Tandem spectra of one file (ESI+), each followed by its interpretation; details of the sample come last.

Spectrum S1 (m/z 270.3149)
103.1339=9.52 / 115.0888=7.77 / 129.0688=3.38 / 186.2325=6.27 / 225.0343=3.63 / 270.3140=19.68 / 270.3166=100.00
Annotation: Tentative composition C18H40N+. This scan alone may not settle the call.

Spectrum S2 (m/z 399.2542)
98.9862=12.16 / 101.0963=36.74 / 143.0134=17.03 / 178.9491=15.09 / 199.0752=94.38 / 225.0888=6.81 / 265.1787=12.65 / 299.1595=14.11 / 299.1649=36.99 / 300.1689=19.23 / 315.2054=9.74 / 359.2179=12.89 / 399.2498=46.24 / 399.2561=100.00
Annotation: Tentative composition C18H40O7P+.

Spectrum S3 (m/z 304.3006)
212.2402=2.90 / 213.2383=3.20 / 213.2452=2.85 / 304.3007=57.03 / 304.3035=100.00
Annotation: Tentative composition C21H38N+.

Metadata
Organisms in the study include: Penicillium atramentosum, Vibrio cholerae O1 biovar El Tor
Mass spectrometer: timsTOF fleX
Study design: Raw timsTOF fleX data were converted to open formats (mzML, imzML) with the TIMSCONVERT workflow to preserve ion mobility data. Samples include extracts from Penicillium atramentosum and Vibrio cholerae, alongside a methanol solvent control.
Preparation in this study: LC-TIMS-MS/MS and MALDI-TIMS-qTOF imaging on a timsTOF fleX; samples at 1 mg/mL in methanol.
Method: timsTOF fleX
Dataset: TIMSCONVERT Raw Data LC-TIMS-MS/MS MALDI-TIMS-qTOF-DD MAALDI-TIMS-qTOF-IMS
Accession: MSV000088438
